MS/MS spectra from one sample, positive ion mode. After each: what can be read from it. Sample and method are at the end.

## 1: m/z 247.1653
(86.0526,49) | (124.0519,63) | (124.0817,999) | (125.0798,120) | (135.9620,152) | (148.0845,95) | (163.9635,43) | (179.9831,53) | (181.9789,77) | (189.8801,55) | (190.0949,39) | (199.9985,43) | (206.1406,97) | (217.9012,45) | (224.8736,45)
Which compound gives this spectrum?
The ion is C12H19N6+. This scan alone may not settle the call. Some main peaks are unassigned, so the spectrum may be mixed. It comes off at 10.0 min.

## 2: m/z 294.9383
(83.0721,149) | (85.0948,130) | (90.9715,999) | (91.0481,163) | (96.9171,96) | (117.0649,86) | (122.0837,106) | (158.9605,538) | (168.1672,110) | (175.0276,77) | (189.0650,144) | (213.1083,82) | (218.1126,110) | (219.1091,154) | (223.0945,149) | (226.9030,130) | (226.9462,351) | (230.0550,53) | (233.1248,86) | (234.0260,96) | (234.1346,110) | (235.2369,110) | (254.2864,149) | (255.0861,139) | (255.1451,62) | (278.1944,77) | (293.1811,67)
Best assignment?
Ion formula probably C6H8NaO6S3+. Another ion of the same compound would help confirm this. Some main peaks are unassigned, so the spectrum may be mixed. It comes off at 9.9 min.

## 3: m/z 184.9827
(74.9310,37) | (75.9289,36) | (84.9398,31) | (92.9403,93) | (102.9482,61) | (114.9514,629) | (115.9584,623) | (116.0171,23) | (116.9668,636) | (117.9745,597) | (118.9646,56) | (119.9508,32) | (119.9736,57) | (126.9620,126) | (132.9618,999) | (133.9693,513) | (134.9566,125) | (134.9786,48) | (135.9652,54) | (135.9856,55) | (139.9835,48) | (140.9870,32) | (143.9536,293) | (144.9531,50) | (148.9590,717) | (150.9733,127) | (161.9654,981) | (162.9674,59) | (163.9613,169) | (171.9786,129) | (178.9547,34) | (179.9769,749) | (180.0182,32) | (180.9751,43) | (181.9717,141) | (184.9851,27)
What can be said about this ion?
Reads as inorganic or metal-containing ion. Estimated probability 0.80. It comes off at 10.0 min.

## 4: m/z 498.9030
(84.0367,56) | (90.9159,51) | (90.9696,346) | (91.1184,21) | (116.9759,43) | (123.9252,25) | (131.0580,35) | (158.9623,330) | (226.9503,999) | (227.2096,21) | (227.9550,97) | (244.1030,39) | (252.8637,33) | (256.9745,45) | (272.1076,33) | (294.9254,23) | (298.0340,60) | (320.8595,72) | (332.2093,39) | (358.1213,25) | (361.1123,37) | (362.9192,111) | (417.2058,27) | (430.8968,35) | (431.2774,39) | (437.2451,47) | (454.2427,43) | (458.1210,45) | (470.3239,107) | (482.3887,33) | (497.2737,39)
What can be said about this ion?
Reads as inorganic or metal-containing ion. Estimated probability 0.80. It comes off at 10.0 min.

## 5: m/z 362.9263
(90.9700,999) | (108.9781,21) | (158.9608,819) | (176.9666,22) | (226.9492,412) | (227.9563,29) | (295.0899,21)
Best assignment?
Reads as inorganic or metal-containing ion. This scan alone may not settle the call. Estimated probability 0.77. It comes off at 10.0 min.

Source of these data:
Acquired on: maXis
Method: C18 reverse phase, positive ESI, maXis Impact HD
Run type: blank
Project: HMP cultures full set
